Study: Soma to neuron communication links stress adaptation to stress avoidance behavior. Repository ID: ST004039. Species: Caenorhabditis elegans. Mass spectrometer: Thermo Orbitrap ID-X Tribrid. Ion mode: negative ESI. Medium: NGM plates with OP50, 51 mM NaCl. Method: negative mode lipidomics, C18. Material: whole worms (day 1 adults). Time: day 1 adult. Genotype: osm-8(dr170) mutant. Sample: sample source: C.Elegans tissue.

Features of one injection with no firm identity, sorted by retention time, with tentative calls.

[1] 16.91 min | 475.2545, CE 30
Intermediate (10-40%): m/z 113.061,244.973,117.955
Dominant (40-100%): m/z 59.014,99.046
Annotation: The ion is C23H39O10-. This scan alone may not settle the call. (p = 0.92) The spectrum may be mixed.
Peaks: 113.061 C6H9O2- | 99.046 C5H7O2- | 59.014 C2H3O2-

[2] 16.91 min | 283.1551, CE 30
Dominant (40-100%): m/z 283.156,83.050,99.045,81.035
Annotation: Ion C15H23O5-, likely [M-H]- of C15H24O5; structure open. (p = 0.76) The spectrum may be mixed.
Peaks: 283.156 precursor | 99.045 C5H7O2- | 83.050 C5H7O- | 81.035 C5H5O-

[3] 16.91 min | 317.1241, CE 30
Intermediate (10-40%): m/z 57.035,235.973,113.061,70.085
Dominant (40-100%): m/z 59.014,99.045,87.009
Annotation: Best ion formula, uncertain: C14H21O8-. (p = 0.57) The spectrum may be mixed.
Peaks: 113.061 C6H9O2- | 99.045 C5H7O2- | 87.009 C3H3O3- | 59.014 C2H3O2- | 57.035 C3H5O-

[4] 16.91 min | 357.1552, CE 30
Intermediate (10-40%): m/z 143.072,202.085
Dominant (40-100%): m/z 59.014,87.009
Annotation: Best ion formula, uncertain: C17H25O8-. (p = 0.85) The spectrum may be mixed.
Peaks: 143.072 C7H11O3- | 87.009 C3H3O3- | 59.014 C2H3O2-

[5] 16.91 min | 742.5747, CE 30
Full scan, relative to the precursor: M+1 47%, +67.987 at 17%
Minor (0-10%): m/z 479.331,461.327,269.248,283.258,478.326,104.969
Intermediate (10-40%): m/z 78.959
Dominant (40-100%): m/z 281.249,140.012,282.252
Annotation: Ion C42H81NO7P-, likely [M-H]- of C42H82NO7P; structure open. (p = 0.89).
Peaks: 281.249 C18H33O2- | 269.248 C17H33O2- | 140.012 C2H7NO4P- | 78.959 O3P-

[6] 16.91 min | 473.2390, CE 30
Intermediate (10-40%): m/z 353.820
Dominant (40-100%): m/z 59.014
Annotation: Best ion formula, uncertain: C23H37O10-. This ion alone may not settle the call. (p = 0.87) The spectrum may be mixed.
Peaks: 59.014 C2H3O2-

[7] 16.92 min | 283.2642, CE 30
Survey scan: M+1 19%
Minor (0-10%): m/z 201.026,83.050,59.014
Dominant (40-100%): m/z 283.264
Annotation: Best ion formula, uncertain: C18H35O2-. Possibly formed in the source. (p = 0.88).
Peaks: 283.264 precursor | 83.050 C5H7O- | 59.014 C2H3O2-

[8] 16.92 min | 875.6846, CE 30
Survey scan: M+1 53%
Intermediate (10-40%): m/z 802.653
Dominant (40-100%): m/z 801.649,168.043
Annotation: Probably SM 41:1;O3, C46H93N2O7P, as [M+CH3COO]-. (p = 0.86).
Peaks: 801.649 C45H90N2O7P- (loss of C3H6O2) | 168.043 C4H11NO4P-

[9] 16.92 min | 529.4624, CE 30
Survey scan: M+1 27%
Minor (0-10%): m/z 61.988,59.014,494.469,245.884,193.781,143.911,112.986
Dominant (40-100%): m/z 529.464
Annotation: Best ion formula, uncertain: C35H61O3-. This scan alone may not settle the call.

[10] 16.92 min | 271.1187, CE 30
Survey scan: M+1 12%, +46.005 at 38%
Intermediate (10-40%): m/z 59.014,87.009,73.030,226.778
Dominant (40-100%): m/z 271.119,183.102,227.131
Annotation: The ion is C13H19O6-. This scan alone may not settle the call.

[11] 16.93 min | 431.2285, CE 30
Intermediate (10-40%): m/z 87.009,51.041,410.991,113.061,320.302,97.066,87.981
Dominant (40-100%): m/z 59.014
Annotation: The ion is C21H35O9-. This scan alone may not settle the call. (p = 0.93) The spectrum may be mixed.
Peaks: 113.061 C6H9O2- | 97.066 C6H9O- | 87.009 C3H3O3- | 59.014 C2H3O2-

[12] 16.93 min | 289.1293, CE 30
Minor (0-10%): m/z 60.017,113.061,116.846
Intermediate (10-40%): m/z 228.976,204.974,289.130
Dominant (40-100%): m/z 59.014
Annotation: The ion is C13H21O7-. This scan alone may not settle the call. (p = 0.96) The spectrum may be mixed.
Peaks: 289.130 precursor | 113.061 C6H9O2- | 59.014 C2H3O2-

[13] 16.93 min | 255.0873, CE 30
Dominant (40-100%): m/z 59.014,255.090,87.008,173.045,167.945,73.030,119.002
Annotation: Best ion formula, uncertain: C12H15O6-. (p = 0.68) The spectrum may be mixed.
Peaks: 255.090 precursor | 173.045 C7H9O5- (loss of C5H6O) | 87.008 C3H3O3- | 73.030 C3H5O2- | 59.014 C2H3O2-

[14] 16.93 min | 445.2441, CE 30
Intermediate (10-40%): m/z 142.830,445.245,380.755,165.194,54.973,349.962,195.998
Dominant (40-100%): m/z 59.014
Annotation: The ion is C22H37O9-. This scan alone may not settle the call. Much of the strong signal is not assigned to this ion. The spectrum may be mixed.

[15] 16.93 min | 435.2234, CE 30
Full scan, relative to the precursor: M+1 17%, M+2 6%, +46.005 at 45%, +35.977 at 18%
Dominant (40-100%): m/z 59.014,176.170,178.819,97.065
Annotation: Best ion formula, uncertain: C20H35O10-. This scan alone may not settle the call. (p = 0.71).
Peaks: 97.065 C6H9O- | 59.014 C2H3O2-
